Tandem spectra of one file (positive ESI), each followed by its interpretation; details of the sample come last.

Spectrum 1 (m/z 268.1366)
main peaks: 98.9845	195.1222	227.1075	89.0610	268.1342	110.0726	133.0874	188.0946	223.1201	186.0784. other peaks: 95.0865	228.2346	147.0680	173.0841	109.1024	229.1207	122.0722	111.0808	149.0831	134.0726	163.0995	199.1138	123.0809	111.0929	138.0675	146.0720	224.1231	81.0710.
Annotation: Fragments with one fitting formula: 111.0808 C7H11O+. No formula scored well. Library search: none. Observed at 6.8 min.

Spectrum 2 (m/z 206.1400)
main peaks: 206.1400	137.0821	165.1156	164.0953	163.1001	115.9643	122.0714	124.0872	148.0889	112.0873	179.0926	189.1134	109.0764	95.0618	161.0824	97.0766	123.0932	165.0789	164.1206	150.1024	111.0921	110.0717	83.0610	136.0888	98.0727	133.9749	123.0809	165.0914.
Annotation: Tentative composition C10H16N5+. A better scan would help confirm this. Observed at 6.9 min.

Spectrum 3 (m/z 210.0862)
main peaks: 168.0766 [C7H10N3O2+]	150.0661 [C7H8N3O+]. other peaks: 124.0872 [C6H10N3+]	110.0716 [C5H8N3+]	165.1133	169.0817	149.0618	122.0729	112.0874 [C5H10N3+]	111.0931	163.1000	99.0455	86.0614	105.0351	83.0616	138.1041	97.0776	109.0776	152.1199	109.1025	170.0582	126.1042	98.0727	151.0714	123.0927	85.0771	95.0866	136.0876.
Annotation: Tentative composition C9H12N3O3+. Observed at 6.9 min.

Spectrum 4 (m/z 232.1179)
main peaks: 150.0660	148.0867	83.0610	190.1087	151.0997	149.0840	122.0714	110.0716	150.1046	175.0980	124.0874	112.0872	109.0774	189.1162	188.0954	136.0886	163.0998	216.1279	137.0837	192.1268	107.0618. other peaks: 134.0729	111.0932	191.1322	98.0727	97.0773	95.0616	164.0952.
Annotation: Losses from the precursor: C2H2O to 190.1087. Fragments with one fitting formula: 148.0867 C8H10N3+, 124.0874 C6H10N3+, 122.0714 C6H8N3+, 112.0872 C5H10N3+, 110.0716 C5H8N3+, 83.0610 C4H7N2+. No formula scored well. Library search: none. Observed at 6.9 min.

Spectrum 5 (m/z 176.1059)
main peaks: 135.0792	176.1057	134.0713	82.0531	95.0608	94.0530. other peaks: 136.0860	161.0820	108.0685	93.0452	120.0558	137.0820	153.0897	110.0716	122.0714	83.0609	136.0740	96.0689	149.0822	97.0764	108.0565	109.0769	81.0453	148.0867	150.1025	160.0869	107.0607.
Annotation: Fragments with one fitting formula: 134.0713 C7H8N3+, 120.0558 C6H6N3+. No formula scored well. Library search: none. Observed at 7.0 min.

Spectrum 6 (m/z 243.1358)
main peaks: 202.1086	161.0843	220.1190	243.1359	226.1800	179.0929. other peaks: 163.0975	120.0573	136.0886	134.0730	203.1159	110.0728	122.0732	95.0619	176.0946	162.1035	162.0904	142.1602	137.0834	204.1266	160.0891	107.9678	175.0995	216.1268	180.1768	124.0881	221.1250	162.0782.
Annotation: Ion formula C12H15N6+; adduct and structure open. Another ion of the same compound would help confirm this. Observed at 7.0 min.

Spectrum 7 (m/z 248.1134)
main peaks: 161.0821 [C8H9N4+]	179.0952	137.0822 [C6H9N4+]	124.0871 [C6H10N3+]	220.1228. other peaks: 202.1113	112.0885	207.0905	110.0728	95.0619	136.0887	162.0877	149.0838	165.1149	111.0927 [C6H11N2+]	163.0991 [C8H11N4+]	190.0988 [C10H12N3O+]	189.1158	205.1218	207.1260	148.0884	122.0723 [C6H8N3+]	151.0992	98.0723 [C4H8N3+]	180.0982	123.0926	81.0708 [C6H9+]	206.1418.
Annotation: Tentative composition C11H14N5O2+. Observed at 7.0 min.

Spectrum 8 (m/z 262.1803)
main peaks: 262.1801 [precursor]	112.0884. other peaks: 110.0727	111.0930	136.0880 [C9H12O+•]	175.1000 [C11H13NO+•]	217.1232 [C14H17O2+]	97.0774	95.0612	114.1036	179.1318 [C11H17NO+•]	138.1033	99.0931	134.0728 [C9H10O+•]	124.0881	245.1541 [C16H21O2+]	152.1190	161.0837 [C10H11NO+•]	165.0926	123.0680	163.0997 [C10H13NO+•]	109.0773	177.1148	150.1044 [C10H14O+•]	123.0929	105.0720	149.0836 [C9H11NO+•]	245.1203.
Annotation: Ion C16H24NO2+, likely [M+H]+ of C16H23NO2; structure open. Observed at 7.0 min.
Structure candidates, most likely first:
- COc1cc2c(cc1OC)C1(CCCC1)CNC2C as [M+H]+ (19%)
- Fenestrel, CCC1C(c2ccccc2)=CCC(C(=O)O)C1C as [M+NH4]+ (17%)
- COc1cc2c(cc1OC)C1(CCCCC1)NCC2 as [M+H]+ (7%)
- not listed (57%)

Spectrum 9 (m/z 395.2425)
main peaks: 395.2408 [precursor]	349.2346 [C19H34NaO4+]. other peaks: 90.9781	350.2453	303.2309 [C18H32NaO2+]	158.9656	91.9234	206.1200	85.0773	112.0885	253.2897	123.1189	284.0769	85.0663	77.0713.
Annotation: Tentative composition C20H36NaO6+. Observed at 7.0 min.

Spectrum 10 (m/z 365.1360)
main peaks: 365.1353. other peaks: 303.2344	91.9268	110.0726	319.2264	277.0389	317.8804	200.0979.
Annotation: Tentative composition C20H22NaO5+. A better scan would help confirm this. Observed at 7.0 min.

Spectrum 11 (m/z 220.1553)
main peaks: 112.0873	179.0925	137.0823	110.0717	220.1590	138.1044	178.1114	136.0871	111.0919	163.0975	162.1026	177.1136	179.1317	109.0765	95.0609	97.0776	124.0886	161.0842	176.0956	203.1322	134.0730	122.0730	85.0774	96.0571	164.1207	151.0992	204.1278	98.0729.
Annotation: Fragments with one fitting formula: 162.1026 C9H12N3+, 137.0823 C6H9N4+, 136.0871 C7H10N3+, 112.0873 C5H10N3+, 111.0919 C6H11N2+, 110.0717 C5H8N3+, 109.0765 C6H9N2+, 95.0609 C5H7N2+. No formula scored well. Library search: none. Observed at 7.1 min.

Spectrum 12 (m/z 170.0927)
main peaks: 124.0871 [C6H10N3+]	130.0612 [C4H8N3O2+]	111.0920 [C6H11N2+]	89.0714 [C3H9N2O+]	83.0610 [C4H7N2+]	98.0717 [C4H8N3+]	154.1339	110.0717 [C5H8N3+]	126.1044	113.1076	85.0767 [C4H9N2+]	97.0766 [C5H9N2+]	112.0884	83.0860 [C6H11+]	152.1182. other peaks: 125.0725	170.0956	84.0450 [C4H6NO+]	99.0932	84.0814 [C5H10N+]	128.0835	111.0558 [C5H7N2O+]	127.0994	109.0766 [C6H9N2+]	86.0615	112.0761 [C6H10NO+]	142.0992	99.0560 [C4H7N2O+].
Annotation: Ion C7H12N3O2+, likely [M+H]+ of C7H11N3O2; structure open. Observed at 7.1 min.

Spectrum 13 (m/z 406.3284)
main peaks: 406.3291 [precursor]	360.3241 [C22H43NNaO+]	361.3351. other peaks: 85.0775	344.9540.
Annotation: Tentative composition C23H45NNaO3+. Observed at 7.2 min.
Structure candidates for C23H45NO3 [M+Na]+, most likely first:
- Serinolamide A, CCCCCCCCCCCCCC=CCCC(=O)N(C)C(CO)COC (17%)
- not listed (83%)

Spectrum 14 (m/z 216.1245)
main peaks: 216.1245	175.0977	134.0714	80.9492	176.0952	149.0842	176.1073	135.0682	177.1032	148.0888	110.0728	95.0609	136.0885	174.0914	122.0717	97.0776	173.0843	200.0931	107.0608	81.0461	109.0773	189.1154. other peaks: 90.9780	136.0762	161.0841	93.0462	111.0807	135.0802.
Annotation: Ion formula C11H14N5+; adduct and structure open. A better scan would help confirm this. Observed at 7.2 min.

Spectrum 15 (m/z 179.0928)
main peaks: 137.0821 [C6H9N4+]	95.0608 [C5H7N2+]	138.1024	136.0869 [C7H10N3+]	179.0928 [precursor]	110.0716 [C5H8N3+]. other peaks: 97.0765 [C5H9N2+]	112.0873 [C5H10N3+]	139.0978	119.0493	116.9721	122.0715 [C6H8N3+]	162.1024	111.0919 [C6H11N2+]	139.0614 [C5H7N4O+]	96.0559 [C4H6N3+]	120.0557 [C6H6N3+]	161.0822 [C8H9N4+]	81.0454 [C4H5N2+]	137.1056	163.0968	138.0862	109.0763 [C6H9N2+]	121.0761 [C7H9N2+]	123.0920	164.1181	124.0872 [C6H10N3+]	138.0675.
Annotation: Ion C8H11N4O+, likely [M+H]+ of C8H10N4O; structure open. Observed at 7.3 min.

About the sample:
Listed for the study as a whole: Homo sapiens, environmental samples
Mass spectrometer: Orbitrap (Q-Exactive)
Study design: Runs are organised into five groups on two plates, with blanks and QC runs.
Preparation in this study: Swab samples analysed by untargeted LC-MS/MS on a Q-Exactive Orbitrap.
Material: swab
